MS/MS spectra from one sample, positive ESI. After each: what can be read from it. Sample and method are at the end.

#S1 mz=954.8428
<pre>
937.8151 100 = C61H109O6+ loss of NH3
659.6296 34 = C44H83O3+
657.6373 23 = C41H85O5+
655.6081 15
631.6304 12
627.5847 11
919.8163 10
597.5573 10 = C41H73O2+
599.5410 9
633.6554 7
629.5523 6
683.6470 5
571.4684 5 = C37H63O4+
643.6336 4
641.6110 4
605.5792 4
653.7128 3
681.6998 3
667.6405 3
645.5941 2
</pre>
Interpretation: Tentative composition C61H112NO6+. RT = 1718 s

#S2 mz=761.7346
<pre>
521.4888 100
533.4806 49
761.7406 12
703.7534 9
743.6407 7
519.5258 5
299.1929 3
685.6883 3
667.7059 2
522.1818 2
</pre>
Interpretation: Tentative composition C50H97O4+. A better scan would help confirm this. RT = 1721 s

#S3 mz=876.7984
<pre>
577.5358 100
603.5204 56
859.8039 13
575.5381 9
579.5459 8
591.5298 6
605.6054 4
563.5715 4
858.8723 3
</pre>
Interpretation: Tentative composition C55H106NO6+. A better scan would help confirm this. RT = 1721 s

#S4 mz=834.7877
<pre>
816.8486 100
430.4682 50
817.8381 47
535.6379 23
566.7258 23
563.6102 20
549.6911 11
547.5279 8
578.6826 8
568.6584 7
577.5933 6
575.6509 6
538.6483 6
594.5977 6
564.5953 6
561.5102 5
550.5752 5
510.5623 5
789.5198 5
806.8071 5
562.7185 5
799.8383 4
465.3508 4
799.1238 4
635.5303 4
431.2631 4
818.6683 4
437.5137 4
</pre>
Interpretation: Tentative composition C53H104NO5+. RT = 1723 s

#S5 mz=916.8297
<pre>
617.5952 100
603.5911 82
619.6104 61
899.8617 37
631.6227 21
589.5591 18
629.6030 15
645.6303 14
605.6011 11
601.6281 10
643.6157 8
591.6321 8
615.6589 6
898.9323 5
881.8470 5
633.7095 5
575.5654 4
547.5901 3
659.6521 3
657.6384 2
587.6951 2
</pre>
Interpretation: Tentative composition C58H110NO6+. RT = 1725 s

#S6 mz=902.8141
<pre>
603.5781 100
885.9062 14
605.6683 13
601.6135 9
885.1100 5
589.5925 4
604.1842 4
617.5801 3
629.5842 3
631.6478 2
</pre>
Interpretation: Tentative composition C57H108NO6+. RT = 1725 s

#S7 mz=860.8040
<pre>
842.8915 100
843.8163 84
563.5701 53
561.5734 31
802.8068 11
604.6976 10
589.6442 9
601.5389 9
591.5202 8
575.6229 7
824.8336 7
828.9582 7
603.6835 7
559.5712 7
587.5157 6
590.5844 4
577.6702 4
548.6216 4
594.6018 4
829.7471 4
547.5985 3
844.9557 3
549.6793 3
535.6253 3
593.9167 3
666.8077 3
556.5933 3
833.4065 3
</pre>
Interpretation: Tentative composition C55H106NO5+. Another ion of the same compound would help confirm this. RT = 1727 s

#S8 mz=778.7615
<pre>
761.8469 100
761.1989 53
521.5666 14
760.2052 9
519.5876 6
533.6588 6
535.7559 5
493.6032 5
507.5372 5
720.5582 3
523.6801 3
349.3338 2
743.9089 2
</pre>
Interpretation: Tentative composition C50H100NO4+. A better scan would help confirm this. Some main peaks are unassigned, so the spectrum may be mixed. RT = 1729 s

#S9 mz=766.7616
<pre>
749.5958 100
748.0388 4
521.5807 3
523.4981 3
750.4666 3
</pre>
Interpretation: Tentative composition C49H100NO4+. A better scan would help confirm this. Some main peaks are unassigned, so the spectrum may be mixed. RT = 1733 s

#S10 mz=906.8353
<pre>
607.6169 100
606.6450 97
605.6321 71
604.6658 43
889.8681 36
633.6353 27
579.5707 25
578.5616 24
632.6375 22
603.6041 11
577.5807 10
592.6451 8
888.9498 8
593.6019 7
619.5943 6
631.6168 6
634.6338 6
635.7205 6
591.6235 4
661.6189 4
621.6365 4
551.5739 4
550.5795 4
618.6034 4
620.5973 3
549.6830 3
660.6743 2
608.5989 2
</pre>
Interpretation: Tentative composition C57H110NO6+. The selected precursor is its M+2 isotope peak. RT = 1735 s

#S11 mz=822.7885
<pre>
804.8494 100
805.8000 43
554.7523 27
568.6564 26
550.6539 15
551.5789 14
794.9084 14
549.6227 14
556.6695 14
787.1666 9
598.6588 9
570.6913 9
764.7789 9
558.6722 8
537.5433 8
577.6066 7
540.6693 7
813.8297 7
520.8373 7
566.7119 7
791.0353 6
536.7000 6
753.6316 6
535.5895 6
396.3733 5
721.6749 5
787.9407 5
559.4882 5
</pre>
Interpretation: Tentative composition C52H104NO5+. RT = 1735 s

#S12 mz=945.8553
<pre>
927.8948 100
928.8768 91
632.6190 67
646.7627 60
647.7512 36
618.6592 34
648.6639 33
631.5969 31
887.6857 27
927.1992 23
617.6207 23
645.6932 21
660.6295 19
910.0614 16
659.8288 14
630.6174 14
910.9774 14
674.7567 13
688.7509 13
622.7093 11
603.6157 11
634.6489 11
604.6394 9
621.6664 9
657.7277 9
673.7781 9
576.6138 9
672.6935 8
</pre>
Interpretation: Tentative composition C59H113N2O6+. Another ion of the same compound would help confirm this. RT = 1737 s

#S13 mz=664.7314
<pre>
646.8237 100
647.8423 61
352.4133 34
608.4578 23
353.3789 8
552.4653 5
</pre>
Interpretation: Reads as inorganic or metal-containing ion. A better scan would help confirm this. Confidence 0.78. RT = 1739 s

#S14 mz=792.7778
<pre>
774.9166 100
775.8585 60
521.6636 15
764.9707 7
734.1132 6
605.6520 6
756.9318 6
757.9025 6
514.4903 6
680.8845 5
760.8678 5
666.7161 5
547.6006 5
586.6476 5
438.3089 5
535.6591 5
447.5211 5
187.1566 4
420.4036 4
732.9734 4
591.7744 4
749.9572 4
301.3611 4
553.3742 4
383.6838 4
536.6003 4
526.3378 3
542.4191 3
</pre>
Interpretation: Tentative composition C51H102NO4+. A better scan would help confirm this. RT = 1739 s

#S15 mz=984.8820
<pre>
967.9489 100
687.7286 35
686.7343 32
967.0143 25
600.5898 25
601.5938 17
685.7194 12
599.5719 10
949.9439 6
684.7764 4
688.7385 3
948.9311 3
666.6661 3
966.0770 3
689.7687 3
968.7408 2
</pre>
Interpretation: Tentative composition C63H116NO6+. The selected precursor is its M+2 isotope peak. RT = 1741 s

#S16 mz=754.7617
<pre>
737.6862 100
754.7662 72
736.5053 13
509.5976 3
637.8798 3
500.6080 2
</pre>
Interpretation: Tentative composition C48H100NO4+. A better scan would help confirm this. Some main peaks are unassigned, so the spectrum may be mixed. RT = 1747 s

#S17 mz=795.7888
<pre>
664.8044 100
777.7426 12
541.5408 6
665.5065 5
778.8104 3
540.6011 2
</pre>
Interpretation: Tentative composition C50H103N2O4+. Another ion of the same compound would help confirm this. Some main peaks are unassigned, so the spectrum may be mixed. RT = 1751 s

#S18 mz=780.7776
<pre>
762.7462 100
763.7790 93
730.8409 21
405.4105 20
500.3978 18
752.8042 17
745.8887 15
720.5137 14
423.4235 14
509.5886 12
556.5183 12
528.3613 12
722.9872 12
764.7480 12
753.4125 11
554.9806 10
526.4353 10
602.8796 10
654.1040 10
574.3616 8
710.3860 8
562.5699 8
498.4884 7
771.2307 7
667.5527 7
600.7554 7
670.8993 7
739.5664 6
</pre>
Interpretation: Tentative composition C50H102NO4+. RT = 1753 s

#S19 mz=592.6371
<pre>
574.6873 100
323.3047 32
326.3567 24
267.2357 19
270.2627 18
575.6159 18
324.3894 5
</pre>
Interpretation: Tentative composition C40H82NO+. A better scan would help confirm this. RT = 1755 s

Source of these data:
Source given for the study: soil microbial community
Instrument: LTQ Orbitrap Velos Pro
Material: arid grassland soil
Time: 20 min after wet-up
Treatment: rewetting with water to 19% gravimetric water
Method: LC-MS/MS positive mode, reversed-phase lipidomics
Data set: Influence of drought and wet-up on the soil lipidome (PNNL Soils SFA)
